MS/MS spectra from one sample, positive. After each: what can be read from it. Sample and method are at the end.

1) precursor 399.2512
299.1616:196 (C12H28O6P+ (piece *OP(=O)(OCCOCCCC)OCCOCCCC))
267.1209:78
243.0975:47
213.0547:592
209.0774:25
199.0730:1000 (C6H16O5P+)
195.0963:24
183.0619:38
181.0838:46
143.0103:185 (C2H8O5P+)
124.9998:47 (C2H6O4P+)
123.0417:35
101.0958:113 (C6H13O+ (piece *CCOCCCC))
98.9840:90 (H4O4P+)
[M+H]+ of C18H39O7P, probably Tri(butoxyethyl)phosphate, CCCCOCCOP(=O)(OCCOCCCC)OCCOCCCC. Class: Organic phosphoric acids and derivatives. (p = 0.81). RT = 6.0 min.
Candidates for C18H39O7P [M+H]+, with the chance of each: Tri(butoxyethyl)phosphate, CCCCOCCOP(=O)(OCCOCCCC)OCCOCCCC, p=0.81; not listed, p=0.19

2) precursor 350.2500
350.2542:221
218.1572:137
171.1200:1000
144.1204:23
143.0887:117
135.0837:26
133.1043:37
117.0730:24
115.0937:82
Tentative formulas, best first: C21H36NOS+, score 0.67. Top candidate: [M+H]+ of C21H35NOS. Under C21H36NOS+: main product ions: 218.1572 C11H24NOS+, 171.1200 C10H19S+, 143.0887 C8H15S+. RT = 6.2 min

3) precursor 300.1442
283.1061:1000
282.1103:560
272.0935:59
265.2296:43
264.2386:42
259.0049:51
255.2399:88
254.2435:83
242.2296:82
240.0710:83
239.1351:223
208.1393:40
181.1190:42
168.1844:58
Tentative formulas, best first: C14H22NO6+, score 0.15. RT = 2.3 min

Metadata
Instrument: LTQ Velos ETD
Run type: blank
Method: LC-MS/MS lipidomics, positive mode
Title: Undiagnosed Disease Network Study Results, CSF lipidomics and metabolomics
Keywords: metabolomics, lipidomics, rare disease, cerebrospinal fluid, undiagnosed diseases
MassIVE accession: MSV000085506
